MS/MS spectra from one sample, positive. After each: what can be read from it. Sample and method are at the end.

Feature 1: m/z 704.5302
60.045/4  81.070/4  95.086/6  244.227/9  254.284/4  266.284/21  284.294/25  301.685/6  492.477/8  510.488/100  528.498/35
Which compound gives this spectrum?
[M+H]+ of C38H73NO10; a weak lead is Alpha-Galactouronosylceramide II, CCCCCCCCCCCCCCCC(O)C(COC1OC(C(=O)O)C(O)C(O)C1O)NC(=O)C(O)CCCCCCCCCCCC or something close to it. Likely class: Sphingolipids. Estimated probability 0.70. Elutes at 817 s.
Candidates for C38H73NO10 [M+H]+, with the chance of each: Alpha-Galactouronosylceramide II, CCCCCCCCCCCCCCCC(O)C(COC1OC(C(=O)O)C(O)C(O)C1O)NC(=O)C(O)CCCCCCCCCCCC 0.70; other 0.30

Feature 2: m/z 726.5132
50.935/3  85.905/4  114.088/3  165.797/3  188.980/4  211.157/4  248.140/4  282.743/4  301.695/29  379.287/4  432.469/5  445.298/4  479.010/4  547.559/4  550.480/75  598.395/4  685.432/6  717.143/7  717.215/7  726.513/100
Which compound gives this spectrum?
Best ion formula, uncertain: C38H73NNaO10+. A better scan would help confirm this. Estimated probability 0.65. Elutes at 839 s.
Candidates for C38H73NO10 [M+Na]+, with the chance of each: Alpha-Galactouronosylceramide II, CCCCCCCCCCCCCCCC(O)C(COC1OC(C(=O)O)C(O)C(O)C1O)NC(=O)C(O)CCCCCCCCCCCC 0.17; other 0.83

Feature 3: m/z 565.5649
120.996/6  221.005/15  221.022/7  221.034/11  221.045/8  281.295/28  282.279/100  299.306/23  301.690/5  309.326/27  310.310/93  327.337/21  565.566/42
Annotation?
[M+H]+ of C36H72N2O2; probably N-[2-(hexadecanoylamino)ethyl]octadecanamide, CCCCCCCCCCCCCCCCCC(=O)NCCNC(=O)CCCCCCCCCCCCCCC or a near isomer. Estimated probability 0.72. Elutes at 827 s.
Candidates for C36H72N2O2 [M+H]+, with the chance of each: N-[2-(hexadecanoylamino)ethyl]octadecanamide, CCCCCCCCCCCCCCCCCC(=O)NCCNC(=O)CCCCCCCCCCCCCCC 0.72; other 0.28

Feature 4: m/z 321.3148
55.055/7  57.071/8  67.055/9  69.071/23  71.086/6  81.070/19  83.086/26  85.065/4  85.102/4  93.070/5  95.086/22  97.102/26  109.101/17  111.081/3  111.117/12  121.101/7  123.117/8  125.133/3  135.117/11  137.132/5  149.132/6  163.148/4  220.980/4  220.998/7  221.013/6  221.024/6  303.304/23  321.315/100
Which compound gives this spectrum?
Likely formula C22H42O2 ([M+H-H2O]+, ion C22H41O+). Likely class: Fatty Acyls. Estimated probability 0.89. Elutes at 820 s.

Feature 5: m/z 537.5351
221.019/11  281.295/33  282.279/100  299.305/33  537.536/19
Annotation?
[M+H]+ of C34H68N2O2; a weak lead is N-[2-(hexadecanoylamino)ethyl]hexadecanamide, CCCCCCCCCCCCCCCC(=O)NCCNC(=O)CCCCCCCCCCCCCCC or something close to it. A better scan would help confirm this. Estimated probability 0.69. Elutes at 845 s.
Candidates for C34H68N2O2 [M+H]+, with the chance of each: N-[2-(hexadecanoylamino)ethyl]hexadecanamide, CCCCCCCCCCCCCCCC(=O)NCCNC(=O)CCCCCCCCCCCCCCC 0.69; other 0.31

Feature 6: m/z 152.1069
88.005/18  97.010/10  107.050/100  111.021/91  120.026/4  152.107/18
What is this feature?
Best ion formula, uncertain: C9H14NO+. Some main peaks are unassigned, so the spectrum may be mixed. Elutes at 849 s.

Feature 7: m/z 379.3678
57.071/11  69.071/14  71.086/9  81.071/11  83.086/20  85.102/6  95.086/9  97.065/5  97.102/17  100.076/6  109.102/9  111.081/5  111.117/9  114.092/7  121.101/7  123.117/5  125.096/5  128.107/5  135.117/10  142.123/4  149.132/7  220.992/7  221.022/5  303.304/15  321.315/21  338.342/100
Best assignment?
A weak lead: FA 22:1 amide, C22H43NO, [M+CH3CN+H]+. This ion alone may not settle the call. Estimated probability 0.51. Elutes at 821 s.

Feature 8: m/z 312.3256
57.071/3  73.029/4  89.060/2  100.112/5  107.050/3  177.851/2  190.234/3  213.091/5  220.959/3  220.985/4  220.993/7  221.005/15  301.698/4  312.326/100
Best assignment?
Best ion formula, uncertain: C20H42NO+. A better scan would help confirm this. Elutes at 847 s.

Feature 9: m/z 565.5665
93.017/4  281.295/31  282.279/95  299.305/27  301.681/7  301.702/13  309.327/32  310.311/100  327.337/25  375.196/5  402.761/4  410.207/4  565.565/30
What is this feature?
[M+H]+ of C36H72N2O2; probably N-[2-(hexadecanoylamino)ethyl]octadecanamide, CCCCCCCCCCCCCCCCCC(=O)NCCNC(=O)CCCCCCCCCCCCCCC or a near isomer. Estimated probability 0.72. Elutes at 848 s.
Candidates for C36H72N2O2 [M+H]+, with the chance of each: N-[2-(hexadecanoylamino)ethyl]octadecanamide, CCCCCCCCCCCCCCCCCC(=O)NCCNC(=O)CCCCCCCCCCCCCCC 0.72; other 0.28

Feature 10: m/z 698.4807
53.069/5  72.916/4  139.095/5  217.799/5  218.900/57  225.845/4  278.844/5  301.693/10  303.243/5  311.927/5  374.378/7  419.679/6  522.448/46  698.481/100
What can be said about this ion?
Ion formula C36H69NNaO10+; adduct and structure open. This ion alone may not settle the call. Elutes at 850 s.

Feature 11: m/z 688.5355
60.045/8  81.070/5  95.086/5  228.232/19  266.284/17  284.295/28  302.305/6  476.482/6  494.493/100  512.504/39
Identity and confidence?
[M+H]+ of C38H73NO9; a weak lead is alpha-glucuronyl ceramide, CCCCCCCCCCCCCCCC(O)C(COC1OC(C(=O)O)C(O)C(O)C1O)NC(=O)CCCCCCCCCCCCC or something close to it. Likely class: Sphingolipids. Estimated probability 0.59. Elutes at 846 s.
Candidates for C38H73NO9 [M+H]+, with the chance of each: alpha-glucuronyl ceramide, CCCCCCCCCCCCCCCC(O)C(COC1OC(C(=O)O)C(O)C(O)C1O)NC(=O)CCCCCCCCCCCCC 0.59; other 0.41

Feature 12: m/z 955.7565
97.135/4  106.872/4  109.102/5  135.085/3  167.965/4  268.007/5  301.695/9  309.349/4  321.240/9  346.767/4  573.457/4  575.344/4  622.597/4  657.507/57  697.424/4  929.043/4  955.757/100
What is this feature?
Likely formula C57H104O9 ([M+Na]+, ion C57H104NaO9+). Likely class: Glycerolipids. Estimated probability 0.93. Elutes at 835 s.

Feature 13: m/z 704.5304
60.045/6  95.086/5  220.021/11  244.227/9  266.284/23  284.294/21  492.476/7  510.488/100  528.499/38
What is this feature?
[M+H]+ of C38H73NO10; a weak lead is Alpha-Galactouronosylceramide II, CCCCCCCCCCCCCCCC(O)C(COC1OC(C(=O)O)C(O)C(O)C1O)NC(=O)C(O)CCCCCCCCCCCC or something close to it. Likely class: Sphingolipids. Estimated probability 0.69. Elutes at 848 s.
Candidates for C38H73NO10 [M+H]+, with the chance of each: Alpha-Galactouronosylceramide II, CCCCCCCCCCCCCCCC(O)C(COC1OC(C(=O)O)C(O)C(O)C1O)NC(=O)C(O)CCCCCCCCCCCC 0.69; other 0.31

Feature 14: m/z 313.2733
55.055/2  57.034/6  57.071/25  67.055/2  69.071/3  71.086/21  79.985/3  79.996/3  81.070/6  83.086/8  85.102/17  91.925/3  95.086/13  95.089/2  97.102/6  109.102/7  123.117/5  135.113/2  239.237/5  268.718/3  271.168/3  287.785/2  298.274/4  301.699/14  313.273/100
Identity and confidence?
Likely the lipid MG 16:0 (C19H38O4, [M+H-H2O]+). Estimated probability 0.89. Elutes at 837 s.

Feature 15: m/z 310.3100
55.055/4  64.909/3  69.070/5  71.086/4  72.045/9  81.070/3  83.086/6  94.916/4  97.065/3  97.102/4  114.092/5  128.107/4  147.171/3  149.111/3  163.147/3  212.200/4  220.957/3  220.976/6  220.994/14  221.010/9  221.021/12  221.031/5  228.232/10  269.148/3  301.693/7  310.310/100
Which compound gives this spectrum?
Best ion formula, uncertain: C20H40NO+. May be an in-source fragment. Elutes at 832 s.

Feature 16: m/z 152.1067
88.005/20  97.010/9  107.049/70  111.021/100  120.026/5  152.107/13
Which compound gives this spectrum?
Best ion formula, uncertain: C9H14NO+. Some main peaks are unassigned, so the spectrum may be mixed. Elutes at 824 s.

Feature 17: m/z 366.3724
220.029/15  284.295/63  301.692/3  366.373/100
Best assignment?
Ion formula C24H48NO+; adduct and structure open. A better scan would help confirm this. Estimated probability 0.92. Elutes at 832 s.
Candidates for C24H47NO [M+H]+, with the chance of each: N-cyclohexyloctadecanamide, CCCCCCCCCCCCCCCCCC(=O)NC1CCCCC1 0.10; other 0.90

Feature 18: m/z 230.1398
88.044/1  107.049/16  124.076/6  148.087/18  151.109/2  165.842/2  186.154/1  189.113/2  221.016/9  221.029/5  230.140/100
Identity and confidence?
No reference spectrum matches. No confident formula. Fragments with one fitting formula: 148.087 C8H10N3+, 124.076 C7H10NO+. Elutes at 816 s.

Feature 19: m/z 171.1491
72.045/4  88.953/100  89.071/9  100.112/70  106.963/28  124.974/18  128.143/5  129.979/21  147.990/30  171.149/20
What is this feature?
Ion formula C9H19N2O+; adduct and structure open. A better scan would help confirm this. Some main peaks are unassigned, so the spectrum may be mixed. Elutes at 852 s.

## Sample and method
Study organism: Synechococcus and Environmental
MS platform: Q-Exactive HF
Preparation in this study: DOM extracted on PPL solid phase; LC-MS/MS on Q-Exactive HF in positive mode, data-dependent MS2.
Method: Q-Exactive HF, positive mode, MS2
Study: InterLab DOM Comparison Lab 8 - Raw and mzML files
Tags: InterLab DOM Samples
